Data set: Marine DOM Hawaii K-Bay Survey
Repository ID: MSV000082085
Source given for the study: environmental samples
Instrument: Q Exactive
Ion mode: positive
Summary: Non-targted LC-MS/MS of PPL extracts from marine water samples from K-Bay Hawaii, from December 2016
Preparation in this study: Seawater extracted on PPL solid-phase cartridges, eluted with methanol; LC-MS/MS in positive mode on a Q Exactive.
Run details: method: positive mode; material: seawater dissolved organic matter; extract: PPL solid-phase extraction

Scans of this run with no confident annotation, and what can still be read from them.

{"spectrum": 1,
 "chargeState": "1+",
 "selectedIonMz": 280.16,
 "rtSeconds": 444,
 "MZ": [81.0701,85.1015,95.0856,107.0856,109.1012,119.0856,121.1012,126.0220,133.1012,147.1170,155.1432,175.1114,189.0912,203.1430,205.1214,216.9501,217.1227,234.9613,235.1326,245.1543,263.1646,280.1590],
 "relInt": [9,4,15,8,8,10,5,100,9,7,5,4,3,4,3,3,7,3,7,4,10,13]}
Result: Unassigned.

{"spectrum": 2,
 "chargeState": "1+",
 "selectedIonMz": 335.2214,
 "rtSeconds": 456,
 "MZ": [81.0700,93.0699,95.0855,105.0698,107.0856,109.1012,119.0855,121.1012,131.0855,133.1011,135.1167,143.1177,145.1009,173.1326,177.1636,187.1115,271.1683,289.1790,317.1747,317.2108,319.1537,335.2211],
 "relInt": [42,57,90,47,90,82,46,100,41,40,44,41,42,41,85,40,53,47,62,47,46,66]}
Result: By mass alone: 173.1326 C13H17+, 145.1009 C11H13+, 135.1167 C10H15+, 133.1011 C10H13+, 131.0855 C10H11+, 121.1012 C9H13+, 119.0855 C9H11+, 109.1012 C8H13+, 107.0856 C8H11+, 105.0698 C8H9+, 95.0855 C7H11+, 93.0699 C7H9+, 81.0700 C6H9+.

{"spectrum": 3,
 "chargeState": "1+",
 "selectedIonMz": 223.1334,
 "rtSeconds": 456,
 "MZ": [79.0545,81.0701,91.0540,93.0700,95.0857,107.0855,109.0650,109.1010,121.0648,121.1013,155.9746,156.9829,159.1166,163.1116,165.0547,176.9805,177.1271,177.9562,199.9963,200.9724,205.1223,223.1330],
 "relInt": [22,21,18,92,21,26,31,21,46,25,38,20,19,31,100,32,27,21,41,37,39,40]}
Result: By mass alone: 159.1166 C12H15+, 121.1013 C9H13+, 109.1010 C8H13+, 107.0855 C8H11+, 95.0857 C7H11+, 93.0700 C7H9+, 91.0540 C7H7+, 81.0701 C6H9+, 79.0545 C6H7+. Possible markers: 91.0540 (benzyl or tropylium).

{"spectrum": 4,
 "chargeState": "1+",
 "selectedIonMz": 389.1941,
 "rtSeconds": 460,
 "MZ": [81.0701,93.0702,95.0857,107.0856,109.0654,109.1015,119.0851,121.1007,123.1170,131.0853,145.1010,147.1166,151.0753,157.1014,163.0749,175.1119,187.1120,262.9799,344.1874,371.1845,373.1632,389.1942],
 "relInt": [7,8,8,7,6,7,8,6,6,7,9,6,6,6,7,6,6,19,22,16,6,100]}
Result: By mass alone: 157.1014 C12H13+, 147.1166 C11H15+, 145.1010 C11H13+, 131.0853 C10H11+, 123.1170 C9H15+, 121.1007 C9H13+, 119.0851 C9H11+, 109.1015 C8H13+, 109.0654 C7H9O+, 107.0856 C8H11+, 95.0857 C7H11+, 93.0702 C7H9+, 81.0701 C6H9+.

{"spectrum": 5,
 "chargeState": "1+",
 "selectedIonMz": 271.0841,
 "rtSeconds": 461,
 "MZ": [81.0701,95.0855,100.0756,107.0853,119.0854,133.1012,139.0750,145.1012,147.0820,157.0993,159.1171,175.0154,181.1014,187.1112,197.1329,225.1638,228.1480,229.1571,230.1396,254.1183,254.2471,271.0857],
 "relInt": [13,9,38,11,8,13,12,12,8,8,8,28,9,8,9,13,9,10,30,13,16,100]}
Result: By mass alone: 133.1012 C10H13+, 119.0854 C9H11+, 107.0853 C8H11+, 95.0855 C7H11+, 81.0701 C6H9+.

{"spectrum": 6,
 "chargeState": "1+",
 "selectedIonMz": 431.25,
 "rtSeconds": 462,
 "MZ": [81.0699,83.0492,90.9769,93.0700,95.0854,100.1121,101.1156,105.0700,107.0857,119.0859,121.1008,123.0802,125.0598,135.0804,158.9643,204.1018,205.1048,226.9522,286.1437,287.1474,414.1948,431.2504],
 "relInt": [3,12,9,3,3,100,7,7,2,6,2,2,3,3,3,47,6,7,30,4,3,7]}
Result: By mass alone: 119.0859 C9H11+, 105.0700 C8H9+, 100.1121 C6H14N+.

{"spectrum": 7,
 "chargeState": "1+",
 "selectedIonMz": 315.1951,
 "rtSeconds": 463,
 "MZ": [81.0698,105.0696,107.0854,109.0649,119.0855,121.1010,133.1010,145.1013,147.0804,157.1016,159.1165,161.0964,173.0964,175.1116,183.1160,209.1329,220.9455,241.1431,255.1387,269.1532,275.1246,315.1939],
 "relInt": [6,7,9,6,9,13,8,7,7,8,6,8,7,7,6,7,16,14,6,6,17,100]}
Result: By mass alone: 159.1165 C12H15+, 157.1016 C12H13+, 145.1013 C11H13+, 133.1010 C10H13+, 121.1010 C9H13+, 119.0855 C9H11+, 107.0854 C8H11+, 105.0696 C8H9+, 81.0698 C6H9+.

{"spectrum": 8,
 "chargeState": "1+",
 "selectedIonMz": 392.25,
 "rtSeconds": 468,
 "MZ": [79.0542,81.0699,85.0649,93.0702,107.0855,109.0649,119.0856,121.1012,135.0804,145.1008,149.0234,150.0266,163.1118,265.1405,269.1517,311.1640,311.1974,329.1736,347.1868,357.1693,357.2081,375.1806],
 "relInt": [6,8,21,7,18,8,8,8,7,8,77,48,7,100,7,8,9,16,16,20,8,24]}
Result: By mass alone: 145.1008 C11H13+, 121.1012 C9H13+, 119.0856 C9H11+, 107.0855 C8H11+, 93.0702 C7H9+, 81.0699 C6H9+, 79.0542 C6H7+.

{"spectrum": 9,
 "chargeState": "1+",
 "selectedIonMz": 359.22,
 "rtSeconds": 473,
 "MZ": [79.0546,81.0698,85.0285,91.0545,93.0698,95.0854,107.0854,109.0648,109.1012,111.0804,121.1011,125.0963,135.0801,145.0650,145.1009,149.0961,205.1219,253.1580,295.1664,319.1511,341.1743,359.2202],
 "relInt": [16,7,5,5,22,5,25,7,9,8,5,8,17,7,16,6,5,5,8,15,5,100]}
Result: By mass alone: 145.1009 C11H13+, 121.1011 C9H13+, 109.1012 C8H13+, 107.0854 C8H11+, 95.0854 C7H11+, 93.0698 C7H9+, 91.0545 C7H7+, 85.0285 C4H5O2+, 81.0698 C6H9+, 79.0546 C6H7+. Possible markers: 91.0545 (benzyl or tropylium).

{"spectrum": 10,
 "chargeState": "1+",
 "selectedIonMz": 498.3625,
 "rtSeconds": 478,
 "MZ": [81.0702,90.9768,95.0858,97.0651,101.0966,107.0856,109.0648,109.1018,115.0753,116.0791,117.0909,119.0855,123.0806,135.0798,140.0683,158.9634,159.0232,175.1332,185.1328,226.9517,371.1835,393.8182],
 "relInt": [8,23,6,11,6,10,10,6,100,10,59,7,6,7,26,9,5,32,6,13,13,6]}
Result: By mass alone: 119.0855 C9H11+, 109.1018 C8H13+, 107.0856 C8H11+, 101.0966 C6H13O+, 97.0651 C6H9O+, 95.0858 C7H11+, 81.0702 C6H9+.

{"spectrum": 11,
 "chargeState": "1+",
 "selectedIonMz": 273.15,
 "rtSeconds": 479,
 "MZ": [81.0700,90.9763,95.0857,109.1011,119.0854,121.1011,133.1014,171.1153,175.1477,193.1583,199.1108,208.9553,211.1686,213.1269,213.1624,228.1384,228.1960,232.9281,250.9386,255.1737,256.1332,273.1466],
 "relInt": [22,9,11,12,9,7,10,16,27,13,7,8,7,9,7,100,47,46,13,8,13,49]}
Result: By mass alone: 133.1014 C10H13+, 121.1011 C9H13+, 119.0854 C9H11+, 109.1011 C8H13+, 95.0857 C7H11+, 81.0700 C6H9+.

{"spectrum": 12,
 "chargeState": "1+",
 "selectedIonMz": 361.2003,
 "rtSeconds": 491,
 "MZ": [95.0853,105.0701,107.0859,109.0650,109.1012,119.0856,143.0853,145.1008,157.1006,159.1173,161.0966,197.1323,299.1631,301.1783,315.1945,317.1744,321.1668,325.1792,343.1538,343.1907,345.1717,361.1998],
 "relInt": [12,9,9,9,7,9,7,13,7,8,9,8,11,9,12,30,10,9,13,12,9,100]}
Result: By mass alone: 159.1173 C12H15+, 157.1006 C12H13+, 145.1008 C11H13+, 143.0853 C11H11+, 119.0856 C9H11+, 109.1012 C8H13+, 107.0859 C8H11+, 105.0701 C8H9+, 95.0853 C7H11+.

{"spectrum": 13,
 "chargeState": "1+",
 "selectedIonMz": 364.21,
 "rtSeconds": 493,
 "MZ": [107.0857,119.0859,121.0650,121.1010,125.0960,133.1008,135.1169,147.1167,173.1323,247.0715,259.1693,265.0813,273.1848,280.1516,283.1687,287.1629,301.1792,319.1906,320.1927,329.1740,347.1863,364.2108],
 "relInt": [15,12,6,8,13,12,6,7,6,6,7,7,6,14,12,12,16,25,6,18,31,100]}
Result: By mass alone: 173.1323 C13H17+, 147.1167 C11H15+, 135.1169 C10H15+, 133.1008 C10H13+, 121.1010 C9H13+, 119.0859 C9H11+, 107.0857 C8H11+.

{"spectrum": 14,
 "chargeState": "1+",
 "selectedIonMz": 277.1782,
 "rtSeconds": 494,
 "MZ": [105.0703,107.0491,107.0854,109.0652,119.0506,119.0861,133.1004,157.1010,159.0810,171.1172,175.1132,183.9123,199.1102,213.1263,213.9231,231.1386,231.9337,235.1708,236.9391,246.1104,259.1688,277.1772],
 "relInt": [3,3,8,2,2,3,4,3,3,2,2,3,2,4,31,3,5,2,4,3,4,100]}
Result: By mass alone: 171.1172 C13H15+, 157.1010 C12H13+, 133.1004 C10H13+, 109.0652 C7H9O+, 107.0854 C8H11+.

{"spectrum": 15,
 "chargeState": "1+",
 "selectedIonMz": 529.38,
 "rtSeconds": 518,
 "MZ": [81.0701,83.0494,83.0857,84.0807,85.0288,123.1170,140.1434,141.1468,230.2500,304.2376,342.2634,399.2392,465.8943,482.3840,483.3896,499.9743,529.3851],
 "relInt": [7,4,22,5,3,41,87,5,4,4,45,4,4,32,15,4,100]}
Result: By mass alone: 140.1434 C9H18N+, 123.1170 C9H15+, 84.0807 C5H10N+, 83.0857 C6H11+, 81.0701 C6H9+.

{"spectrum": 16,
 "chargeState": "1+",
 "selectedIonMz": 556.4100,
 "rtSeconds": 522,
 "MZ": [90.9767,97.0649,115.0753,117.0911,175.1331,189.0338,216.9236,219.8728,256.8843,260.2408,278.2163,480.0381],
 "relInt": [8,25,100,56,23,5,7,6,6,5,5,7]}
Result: No confident match or formula.

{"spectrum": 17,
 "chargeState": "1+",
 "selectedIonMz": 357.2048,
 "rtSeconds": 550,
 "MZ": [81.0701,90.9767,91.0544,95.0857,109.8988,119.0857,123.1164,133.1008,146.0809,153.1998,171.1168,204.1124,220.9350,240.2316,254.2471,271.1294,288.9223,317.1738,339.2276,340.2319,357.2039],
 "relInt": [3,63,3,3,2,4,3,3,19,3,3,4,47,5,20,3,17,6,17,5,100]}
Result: By mass alone: 171.1168 C13H15+, 146.0809 C6H12NO3+, 119.0857 C9H11+.

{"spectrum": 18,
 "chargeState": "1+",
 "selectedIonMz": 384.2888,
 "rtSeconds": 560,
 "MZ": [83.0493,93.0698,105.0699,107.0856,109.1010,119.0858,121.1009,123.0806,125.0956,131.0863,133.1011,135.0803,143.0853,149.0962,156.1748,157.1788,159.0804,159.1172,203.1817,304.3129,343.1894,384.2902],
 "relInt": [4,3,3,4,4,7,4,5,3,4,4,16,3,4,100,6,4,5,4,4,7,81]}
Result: By mass alone: 156.1748 C10H22N+, 119.0858 C9H11+.

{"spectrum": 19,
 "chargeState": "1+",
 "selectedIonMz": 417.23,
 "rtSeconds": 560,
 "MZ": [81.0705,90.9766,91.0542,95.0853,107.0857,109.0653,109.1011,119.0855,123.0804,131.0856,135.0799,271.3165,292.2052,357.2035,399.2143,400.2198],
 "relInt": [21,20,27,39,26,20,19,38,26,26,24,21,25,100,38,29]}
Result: By mass alone: 131.0856 C10H11+, 119.0855 C9H11+, 109.1011 C8H13+, 109.0653 C7H9O+, 107.0857 C8H11+, 95.0853 C7H11+, 91.0542 C7H7+, 81.0705 C6H9+. Possible markers: 91.0542 (benzyl or tropylium).

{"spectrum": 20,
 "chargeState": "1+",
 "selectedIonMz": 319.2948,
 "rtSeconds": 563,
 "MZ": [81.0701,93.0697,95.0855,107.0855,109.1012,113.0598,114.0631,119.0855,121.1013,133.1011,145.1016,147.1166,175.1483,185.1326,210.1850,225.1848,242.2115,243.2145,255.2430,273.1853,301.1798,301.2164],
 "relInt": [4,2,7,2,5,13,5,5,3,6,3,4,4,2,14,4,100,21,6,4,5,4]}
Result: By mass alone: 119.0855 C9H11+, 95.0855 C7H11+.

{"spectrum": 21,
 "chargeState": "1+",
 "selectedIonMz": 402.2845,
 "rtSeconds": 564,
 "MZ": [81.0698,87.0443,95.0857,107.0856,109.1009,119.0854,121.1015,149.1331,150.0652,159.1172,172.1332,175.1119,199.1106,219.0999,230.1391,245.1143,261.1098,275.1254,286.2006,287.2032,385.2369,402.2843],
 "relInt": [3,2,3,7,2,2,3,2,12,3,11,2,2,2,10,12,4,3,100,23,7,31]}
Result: By mass alone: 107.0856 C8H11+.

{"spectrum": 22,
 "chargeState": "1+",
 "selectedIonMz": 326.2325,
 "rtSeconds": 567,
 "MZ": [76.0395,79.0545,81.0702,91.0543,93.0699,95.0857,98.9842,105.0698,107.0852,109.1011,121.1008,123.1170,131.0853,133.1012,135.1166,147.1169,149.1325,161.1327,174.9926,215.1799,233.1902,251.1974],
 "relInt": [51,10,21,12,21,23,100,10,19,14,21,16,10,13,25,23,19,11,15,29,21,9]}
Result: By mass alone: 161.1327 C12H17+, 149.1325 C11H17+, 147.1169 C11H15+, 135.1166 C10H15+, 133.1012 C10H13+, 123.1170 C9H15+, 121.1008 C9H13+, 109.1011 C8H13+, 107.0852 C8H11+, 105.0698 C8H9+, 95.0857 C7H11+, 93.0699 C7H9+, 91.0543 C7H7+, 81.0702 C6H9+, 79.0545 C6H7+, 76.0395 C2H6NO2+.
